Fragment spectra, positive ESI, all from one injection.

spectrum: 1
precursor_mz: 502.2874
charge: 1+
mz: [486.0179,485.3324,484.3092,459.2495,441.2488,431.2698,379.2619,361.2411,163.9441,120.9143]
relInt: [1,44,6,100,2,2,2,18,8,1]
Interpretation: Ion formula C23H46NNaO7P+; adduct and structure open. A better scan would help confirm this. It comes off at 18.2 min.

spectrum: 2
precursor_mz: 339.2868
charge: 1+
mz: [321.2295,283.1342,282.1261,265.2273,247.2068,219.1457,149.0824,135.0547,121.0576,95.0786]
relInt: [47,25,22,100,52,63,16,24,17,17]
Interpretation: Best ion formula, uncertain: C21H39O3+. A better scan would help confirm this. Much of the strong signal is not assigned to this ion. It comes off at 18.2 min.

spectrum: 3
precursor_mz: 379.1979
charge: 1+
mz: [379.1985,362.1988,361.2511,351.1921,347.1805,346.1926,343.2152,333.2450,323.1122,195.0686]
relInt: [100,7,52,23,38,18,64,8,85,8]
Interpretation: Best ion formula, uncertain: C20H33ClNaO3+. Another ion of the same compound would help confirm this. Much of the strong signal is not assigned to this ion. It comes off at 19.0 min.

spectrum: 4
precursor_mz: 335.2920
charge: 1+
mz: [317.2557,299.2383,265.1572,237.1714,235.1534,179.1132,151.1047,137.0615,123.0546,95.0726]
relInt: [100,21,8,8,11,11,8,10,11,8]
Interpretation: Ion formula C22H39O2+; adduct and structure open. A better scan would help confirm this. Much of the strong signal is not assigned to this ion. It comes off at 18.8 min.

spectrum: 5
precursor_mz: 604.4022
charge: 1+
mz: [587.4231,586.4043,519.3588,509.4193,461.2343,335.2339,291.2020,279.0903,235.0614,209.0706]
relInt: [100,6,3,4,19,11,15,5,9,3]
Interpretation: Best ion formula, uncertain: C31H58NO10+. A better scan would help confirm this. Much of the strong signal is not assigned to this ion. It comes off at 17.0 min.

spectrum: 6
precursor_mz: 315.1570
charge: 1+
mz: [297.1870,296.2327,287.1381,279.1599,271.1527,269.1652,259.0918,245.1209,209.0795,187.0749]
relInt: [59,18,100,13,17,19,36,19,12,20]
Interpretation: Best ion formula, uncertain: C19H23O4+. A better scan would help confirm this. It comes off at 17.7 min.

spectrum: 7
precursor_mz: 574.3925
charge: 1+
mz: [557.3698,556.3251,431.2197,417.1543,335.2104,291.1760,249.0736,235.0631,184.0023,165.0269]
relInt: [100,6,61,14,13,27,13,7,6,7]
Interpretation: Best ion formula, uncertain: C30H56NO9+. A better scan would help confirm this. It comes off at 17.6 min.

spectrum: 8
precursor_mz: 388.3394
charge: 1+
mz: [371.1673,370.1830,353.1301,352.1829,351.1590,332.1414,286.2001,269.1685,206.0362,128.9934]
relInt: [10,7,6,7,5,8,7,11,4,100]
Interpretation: Best ion formula, uncertain: C22H46NO4+. A better scan would help confirm this. Much of the strong signal is not assigned to this ion. It comes off at 17.6 min.

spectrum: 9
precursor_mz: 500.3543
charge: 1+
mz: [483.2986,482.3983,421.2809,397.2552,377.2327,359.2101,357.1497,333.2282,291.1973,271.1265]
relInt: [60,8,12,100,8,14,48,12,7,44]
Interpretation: Best ion formula, uncertain: C27H50NO7+. A better scan would help confirm this. Much of the strong signal is not assigned to this ion. It comes off at 17.2 min.

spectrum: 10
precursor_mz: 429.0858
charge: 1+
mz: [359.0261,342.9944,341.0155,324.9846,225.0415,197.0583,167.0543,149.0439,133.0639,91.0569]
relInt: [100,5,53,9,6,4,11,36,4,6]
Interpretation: Likely siloxane background ion. It comes off at 18.3 min.

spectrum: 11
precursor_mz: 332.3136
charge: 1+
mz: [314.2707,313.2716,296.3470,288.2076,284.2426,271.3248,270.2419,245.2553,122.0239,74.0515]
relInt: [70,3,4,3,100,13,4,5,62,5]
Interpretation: Ion formula C19H42NO3+; adduct and structure open. A better scan would help confirm this. It comes off at 18.4 min.

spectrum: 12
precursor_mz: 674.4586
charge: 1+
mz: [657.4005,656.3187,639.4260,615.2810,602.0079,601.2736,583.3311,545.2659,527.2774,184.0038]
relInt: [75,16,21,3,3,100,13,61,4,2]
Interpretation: Best ion formula, uncertain: C39H64NO8+. A better scan would help confirm this. Much of the strong signal is not assigned to this ion. It comes off at 19.3 min.

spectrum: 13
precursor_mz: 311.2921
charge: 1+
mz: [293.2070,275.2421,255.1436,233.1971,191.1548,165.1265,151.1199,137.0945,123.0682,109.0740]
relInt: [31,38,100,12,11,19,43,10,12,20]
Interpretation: Ion formula C20H39O2+; adduct and structure open. A better scan would help confirm this. Much of the strong signal is not assigned to this ion. It comes off at 17.1 min.

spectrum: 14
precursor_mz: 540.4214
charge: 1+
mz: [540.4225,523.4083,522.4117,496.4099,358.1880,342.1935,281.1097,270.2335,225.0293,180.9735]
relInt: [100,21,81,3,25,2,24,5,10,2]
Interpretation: Ion formula C31H58NO6+; adduct and structure open. A better scan would help confirm this. It comes off at 18.4 min.
Peak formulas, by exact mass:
- 522.4117 C31H56NO5+ (H2O lost)
- 540.4225 C31H58NO6+ precursor

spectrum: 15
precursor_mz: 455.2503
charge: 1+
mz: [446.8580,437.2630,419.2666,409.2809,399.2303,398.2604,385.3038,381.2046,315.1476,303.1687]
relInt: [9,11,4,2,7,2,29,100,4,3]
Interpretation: Tentative formulas, best first: C26H35N2O5+ 0.10. It comes off at 18.2 min.

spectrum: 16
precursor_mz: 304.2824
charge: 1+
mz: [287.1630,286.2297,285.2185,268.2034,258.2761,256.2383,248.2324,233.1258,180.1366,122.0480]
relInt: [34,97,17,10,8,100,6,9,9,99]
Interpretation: Best ion formula, uncertain: C17H38NO3+. A better scan would help confirm this. It comes off at 18.0 min.

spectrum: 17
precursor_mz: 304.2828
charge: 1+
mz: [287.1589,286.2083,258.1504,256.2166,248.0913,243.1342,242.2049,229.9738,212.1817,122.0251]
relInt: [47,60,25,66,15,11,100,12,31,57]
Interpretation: Best ion formula, uncertain: C17H38NO3+. A better scan would help confirm this. Much of the strong signal is not assigned to this ion. It comes off at 19.1 min.

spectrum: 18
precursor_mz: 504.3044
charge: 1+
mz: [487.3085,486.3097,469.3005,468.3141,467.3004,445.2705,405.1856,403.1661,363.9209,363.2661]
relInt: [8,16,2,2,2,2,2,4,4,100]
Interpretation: A weak lead: LPE 20:3, C25H46NO7P, [M+H]+. A better scan would help confirm this. It comes off at 18.0 min.

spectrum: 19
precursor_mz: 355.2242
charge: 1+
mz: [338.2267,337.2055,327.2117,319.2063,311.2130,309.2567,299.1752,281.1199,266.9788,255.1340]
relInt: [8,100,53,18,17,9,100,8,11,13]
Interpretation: Best ion formula, uncertain: C23H31O3+. A better scan would help confirm this. Much of the strong signal is not assigned to this ion. It comes off at 17.9 min.

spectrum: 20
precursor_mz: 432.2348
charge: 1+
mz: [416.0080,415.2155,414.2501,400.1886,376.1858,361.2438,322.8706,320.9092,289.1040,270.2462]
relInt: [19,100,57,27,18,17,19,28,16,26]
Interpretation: Best ion formula, uncertain: C24H34NO6+. A better scan would help confirm this. It comes off at 19.3 min.

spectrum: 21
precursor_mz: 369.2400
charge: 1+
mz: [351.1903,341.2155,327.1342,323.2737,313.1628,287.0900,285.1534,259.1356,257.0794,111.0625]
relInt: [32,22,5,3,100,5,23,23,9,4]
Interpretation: Ion formula C24H33O3+; adduct and structure open. A better scan would help confirm this. Much of the strong signal is not assigned to this ion. It comes off at 19.0 min.

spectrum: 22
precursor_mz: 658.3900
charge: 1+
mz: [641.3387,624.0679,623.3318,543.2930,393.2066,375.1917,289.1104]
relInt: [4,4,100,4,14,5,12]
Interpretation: Ion formula C37H56NO9+; adduct and structure open. A better scan would help confirm this. Much of the strong signal is not assigned to this ion. It comes off at 18.6 min.

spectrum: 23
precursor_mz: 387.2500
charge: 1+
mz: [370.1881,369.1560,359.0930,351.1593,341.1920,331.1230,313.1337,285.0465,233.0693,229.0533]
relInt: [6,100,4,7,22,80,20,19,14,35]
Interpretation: Best ion formula, uncertain: C24H35O4+. A better scan would help confirm this. Much of the strong signal is not assigned to this ion. It comes off at 18.9 min.

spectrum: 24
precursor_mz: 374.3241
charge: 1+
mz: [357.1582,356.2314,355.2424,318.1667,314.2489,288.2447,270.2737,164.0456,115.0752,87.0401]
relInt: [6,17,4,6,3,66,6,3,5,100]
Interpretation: Ion formula C21H44NO4+; adduct and structure open. A better scan would help confirm this. Much of the strong signal is not assigned to this ion. It comes off at 17.8 min.

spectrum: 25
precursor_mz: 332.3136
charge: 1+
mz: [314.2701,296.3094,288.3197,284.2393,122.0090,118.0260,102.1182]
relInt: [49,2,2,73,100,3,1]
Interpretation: Ion formula C19H42NO3+; adduct and structure open. A better scan would help confirm this. It comes off at 17.3 min.

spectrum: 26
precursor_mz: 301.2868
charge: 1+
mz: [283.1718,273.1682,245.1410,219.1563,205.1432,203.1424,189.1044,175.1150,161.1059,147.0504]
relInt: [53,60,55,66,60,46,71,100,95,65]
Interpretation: Ion formula C22H37+; adduct and structure open. A better scan would help confirm this. Much of the strong signal is not assigned to this ion. It comes off at 18.4 min.

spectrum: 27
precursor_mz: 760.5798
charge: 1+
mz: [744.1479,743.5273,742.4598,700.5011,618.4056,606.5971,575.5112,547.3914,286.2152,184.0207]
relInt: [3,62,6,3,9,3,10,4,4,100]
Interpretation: Best ion formula, uncertain: C42H83NO8P+. It comes off at 18.7 min.

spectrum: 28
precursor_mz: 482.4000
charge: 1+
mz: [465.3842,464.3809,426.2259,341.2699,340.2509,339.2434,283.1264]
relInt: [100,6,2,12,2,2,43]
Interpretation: Best ion formula, uncertain: C25H56NO7+. A better scan would help confirm this. Much of the strong signal is not assigned to this ion. It comes off at 18.5 min.

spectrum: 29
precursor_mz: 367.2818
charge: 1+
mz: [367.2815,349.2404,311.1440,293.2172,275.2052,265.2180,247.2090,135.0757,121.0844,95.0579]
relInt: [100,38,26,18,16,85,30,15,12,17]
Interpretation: Best ion formula, uncertain: C22H39O4+. A better scan would help confirm this. It comes off at 18.7 min.

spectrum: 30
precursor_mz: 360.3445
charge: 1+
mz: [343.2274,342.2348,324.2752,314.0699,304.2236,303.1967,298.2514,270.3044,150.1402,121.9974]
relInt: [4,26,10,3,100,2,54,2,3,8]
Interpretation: Best ion formula, uncertain: C21H46NO3+. A better scan would help confirm this. It comes off at 19.1 min.

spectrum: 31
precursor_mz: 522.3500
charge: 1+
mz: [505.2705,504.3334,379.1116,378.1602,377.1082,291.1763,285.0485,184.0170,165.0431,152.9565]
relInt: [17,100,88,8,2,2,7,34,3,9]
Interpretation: Best ion formula, uncertain: C26H53NO7P+. A better scan would help confirm this. It comes off at 18.5 min.

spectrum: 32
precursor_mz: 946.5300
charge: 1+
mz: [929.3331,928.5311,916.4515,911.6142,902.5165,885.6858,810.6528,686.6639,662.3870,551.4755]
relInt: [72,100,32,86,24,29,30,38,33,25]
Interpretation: Best ion formula, uncertain: C47H80NO18+. It comes off at 18.6 min.

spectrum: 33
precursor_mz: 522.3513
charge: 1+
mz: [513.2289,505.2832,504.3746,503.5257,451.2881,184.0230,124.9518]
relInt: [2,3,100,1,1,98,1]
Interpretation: Best ion formula, uncertain: C26H53NO7P+. It comes off at 17.4 min.

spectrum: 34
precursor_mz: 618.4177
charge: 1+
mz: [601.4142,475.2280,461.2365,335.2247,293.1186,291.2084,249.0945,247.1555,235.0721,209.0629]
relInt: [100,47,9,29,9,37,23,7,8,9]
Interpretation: Best ion formula, uncertain: C32H60NO10+. A better scan would help confirm this. It comes off at 17.2 min.
Peak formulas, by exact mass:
- 249.0945 C10H17O7+
- 291.2084 C22H27+
- 461.2365 C22H37O10+
- 601.4142 C32H59NO9+•

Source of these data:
Organism or sample type: Homo sapiens
Instrument: LTQ Orbitrap Velos
Preparation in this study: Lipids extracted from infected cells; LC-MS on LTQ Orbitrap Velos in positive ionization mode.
Sample metadata: dose: MOI 5; material: cells; treatment: icSARS-CoV infection; method: lipidomics, positive ionization, LTQ Orbitrap Velos; time: 12 h post-infection; strain: 2B4
Data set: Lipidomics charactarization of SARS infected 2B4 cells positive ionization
